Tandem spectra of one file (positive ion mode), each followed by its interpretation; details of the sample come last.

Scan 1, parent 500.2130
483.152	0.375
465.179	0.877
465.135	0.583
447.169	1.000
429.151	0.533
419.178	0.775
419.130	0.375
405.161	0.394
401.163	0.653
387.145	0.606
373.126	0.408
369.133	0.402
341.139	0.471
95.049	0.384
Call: The ion is C23H34NO11+. A better scan would help confirm this. RT = 4.9 min

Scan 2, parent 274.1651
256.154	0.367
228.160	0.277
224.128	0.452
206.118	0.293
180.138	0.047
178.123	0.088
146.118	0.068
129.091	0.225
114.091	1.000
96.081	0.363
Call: Tentatively 6-[(6-methoxy-6-oxohexyl)amino]-6-oxohexanoic acid, COC(=O)CCCCCNC(=O)CCCCC(=O)O (C13H23NO5, [M+H]+). RT = 5.0 min.
Structure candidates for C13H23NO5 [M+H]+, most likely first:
- 6-[(6-methoxy-6-oxohexyl)amino]-6-oxohexanoic acid, COC(=O)CCCCCNC(=O)CCCCC(=O)O: 0.67
- none of these: 0.33
Peaks:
- 256.154 C13H22NO4+ loss of H2O
- 228.160 C12H22NO3+ loss of CH2O2
- 224.128 C12H18NO3+ loss of CH6O2
- 206.118 C12H16NO2+ loss of CH8O3
- 180.138 C11H18NO+ loss of C2H6O4
- 178.123 C11H16NO+ loss of C2H8O4
- 146.118 C7H16NO2+
- 129.091 C7H13O2+
- 114.091 C6H12NO+
- 96.081 C6H10N+

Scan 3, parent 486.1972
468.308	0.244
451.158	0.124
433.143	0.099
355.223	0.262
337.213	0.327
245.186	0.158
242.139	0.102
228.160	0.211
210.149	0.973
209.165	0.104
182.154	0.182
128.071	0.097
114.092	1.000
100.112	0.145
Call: Tentative composition C22H32NO11+. RT = 5.0 min.
Peaks:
- 242.139 C12H20NO4+
- 228.160 C12H22NO3+
- 210.149 C12H20NO2+
- 182.154 C11H20NO+

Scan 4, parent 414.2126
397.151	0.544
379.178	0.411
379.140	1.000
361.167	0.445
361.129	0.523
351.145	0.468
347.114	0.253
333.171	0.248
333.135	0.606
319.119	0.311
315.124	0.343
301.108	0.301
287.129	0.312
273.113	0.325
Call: Ion C20H32NO8+, likely [M+NH4]+ of C20H28O8; structure open. RT = 5.0 min

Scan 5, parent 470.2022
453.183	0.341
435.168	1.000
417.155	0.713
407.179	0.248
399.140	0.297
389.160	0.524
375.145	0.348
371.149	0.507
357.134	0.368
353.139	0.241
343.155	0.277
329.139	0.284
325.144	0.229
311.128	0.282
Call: The ion is C22H32NO10+. RT = 5.0 min.
Peaks:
- 417.155 C22H25O8+ loss of 2 H2O + NH3
- 407.179 C17H29NO10+•
- 389.160 C21H25O7+ loss of CH7NO3
- 375.145 C20H23O7+ loss of C2H9NO3
- 371.149 C21H23O6+ loss of CH9NO4
- 357.134 C20H21O6+
- 353.139 C21H21O5+
- 343.155 C20H23O5+
- 329.139 C19H21O5+
- 325.144 C20H21O4+
- 311.128 C19H19O4+

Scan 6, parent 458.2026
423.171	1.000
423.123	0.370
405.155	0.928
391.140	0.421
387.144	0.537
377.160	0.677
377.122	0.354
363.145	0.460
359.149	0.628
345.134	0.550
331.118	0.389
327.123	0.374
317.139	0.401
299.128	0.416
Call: Ion C21H32NO10+, likely [M+NH4]+ of C21H28O10; structure open. RT = 5.0 min.
Peaks:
- 405.155 C21H25O8+ loss of 2 H2O + NH3
- 391.140 C20H23O8+ loss of CH9NO2
- 387.144 C21H23O7+ loss of H9NO3
- 377.160 C20H25O7+ loss of CH7NO3
- 363.145 C19H23O7+ loss of C2H9NO3
- 359.149 C20H23O6+ loss of CH9NO4
- 345.134 C19H21O6+
- 331.118 C18H19O6+
- 327.123 C19H19O5+
- 317.139 C18H21O5+
- 299.128 C18H19O4+

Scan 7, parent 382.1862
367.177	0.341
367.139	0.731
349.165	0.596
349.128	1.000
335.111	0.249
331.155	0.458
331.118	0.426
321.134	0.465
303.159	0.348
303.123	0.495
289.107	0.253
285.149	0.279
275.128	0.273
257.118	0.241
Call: Tentative composition C19H28NO7+. RT = 5.1 min.
Peaks:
- 321.134 C17H21O6+ loss of C2H7NO
- 303.159 C18H23O4+ loss of CH5NO3
- 303.123 C17H19O5+ loss of C2H9NO2
- 289.107 C16H17O5+ loss of C3H11NO2
- 285.149 C18H21O3+ loss of CH7NO4
- 275.128 C16H19O4+
- 257.118 C16H17O3+

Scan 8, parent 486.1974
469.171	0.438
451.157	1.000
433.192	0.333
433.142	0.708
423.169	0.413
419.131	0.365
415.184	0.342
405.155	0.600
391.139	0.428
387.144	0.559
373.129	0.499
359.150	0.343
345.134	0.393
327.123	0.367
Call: The ion is C22H32NO11+. RT = 5.1 min.
Peaks:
- 469.171 C22H29O11+ loss of NH3
- 415.184 C19H29NO9+•
- 405.155 C21H25O8+ loss of CH7NO3
- 391.139 C20H23O8+ loss of C2H9NO3
- 387.144 C21H23O7+ loss of CH9NO4
- 373.129 C20H21O7+
- 359.150 C20H23O6+
- 345.134 C19H21O6+
- 327.123 C19H19O5+

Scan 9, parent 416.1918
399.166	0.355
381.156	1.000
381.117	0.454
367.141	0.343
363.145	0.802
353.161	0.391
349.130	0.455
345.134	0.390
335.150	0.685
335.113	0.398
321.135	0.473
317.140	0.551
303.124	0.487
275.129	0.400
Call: Ion C19H30NO9+, likely [M+NH4]+ of C19H26O9; structure open. RT = 5.1 min

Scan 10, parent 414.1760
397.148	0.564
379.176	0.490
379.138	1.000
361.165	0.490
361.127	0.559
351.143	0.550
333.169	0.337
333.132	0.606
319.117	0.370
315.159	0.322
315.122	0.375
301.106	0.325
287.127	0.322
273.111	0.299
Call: Ion C19H28NO9+, likely [M+NH4]+ of C19H24O9; structure open. RT = 5.2 min

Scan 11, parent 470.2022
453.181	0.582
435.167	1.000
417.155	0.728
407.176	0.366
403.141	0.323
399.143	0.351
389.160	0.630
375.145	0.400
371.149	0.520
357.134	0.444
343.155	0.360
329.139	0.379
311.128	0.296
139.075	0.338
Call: Ion C22H32NO10+, likely [M+NH4]+ of C22H28O10; structure open. RT = 5.2 min.
Peaks:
- 417.155 C22H25O8+ loss of 2 H2O + NH3
- 399.143 C22H23O7+ loss of H9NO3
- 389.160 C21H25O7+ loss of CH7NO3
- 375.145 C20H23O7+ loss of C2H9NO3
- 371.149 C21H23O6+ loss of CH9NO4
- 357.134 C20H21O6+
- 343.155 C20H23O5+
- 329.139 C19H21O5+
- 311.128 C19H19O4+
- 139.075 C8H11O2+

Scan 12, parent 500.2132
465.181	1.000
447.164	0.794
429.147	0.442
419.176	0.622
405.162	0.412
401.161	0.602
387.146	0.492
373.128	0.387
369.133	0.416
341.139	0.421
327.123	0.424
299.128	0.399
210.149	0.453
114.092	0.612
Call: The ion is C23H34NO11+. RT = 5.2 min.
Peaks:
- 447.164 C23H27O9+ loss of 2 H2O + NH3
- 405.162 C17H27NO10+•
- 401.161 C22H25O7+ loss of CH9NO4
- 373.128 C20H21O7+
- 369.133 C21H21O6+
- 341.139 C20H21O5+
- 210.149 C12H20NO2+

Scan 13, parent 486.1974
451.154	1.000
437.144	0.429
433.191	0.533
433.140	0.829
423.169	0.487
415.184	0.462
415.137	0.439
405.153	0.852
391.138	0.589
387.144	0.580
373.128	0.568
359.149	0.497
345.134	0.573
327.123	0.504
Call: The ion is C22H32NO11+. RT = 5.2 min.
Peaks:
- 437.144 C21H25O10+ loss of CH7NO
- 415.184 C19H29NO9+•
- 391.138 C20H23O8+ loss of C2H9NO3
- 387.144 C21H23O7+ loss of CH9NO4
- 373.128 C20H21O7+
- 359.149 C20H23O6+
- 345.134 C19H21O6+
- 327.123 C19H19O5+

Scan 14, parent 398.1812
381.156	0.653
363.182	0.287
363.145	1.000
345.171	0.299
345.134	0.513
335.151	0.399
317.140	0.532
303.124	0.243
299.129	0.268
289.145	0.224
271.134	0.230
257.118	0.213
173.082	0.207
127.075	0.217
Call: Ion C19H28NO8+, likely [M+NH4]+ of C19H24O8; structure open. RT = 5.2 min

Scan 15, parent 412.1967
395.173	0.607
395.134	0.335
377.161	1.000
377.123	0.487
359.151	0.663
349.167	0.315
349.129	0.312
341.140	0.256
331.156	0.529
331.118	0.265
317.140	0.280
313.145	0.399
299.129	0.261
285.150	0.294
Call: Ion C20H30NO8+, likely [M+NH4]+ of C20H26O8; structure open. RT = 5.2 min

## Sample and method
Source given for the study: environmental samples
Mass spectrometer: Q Exactive
Study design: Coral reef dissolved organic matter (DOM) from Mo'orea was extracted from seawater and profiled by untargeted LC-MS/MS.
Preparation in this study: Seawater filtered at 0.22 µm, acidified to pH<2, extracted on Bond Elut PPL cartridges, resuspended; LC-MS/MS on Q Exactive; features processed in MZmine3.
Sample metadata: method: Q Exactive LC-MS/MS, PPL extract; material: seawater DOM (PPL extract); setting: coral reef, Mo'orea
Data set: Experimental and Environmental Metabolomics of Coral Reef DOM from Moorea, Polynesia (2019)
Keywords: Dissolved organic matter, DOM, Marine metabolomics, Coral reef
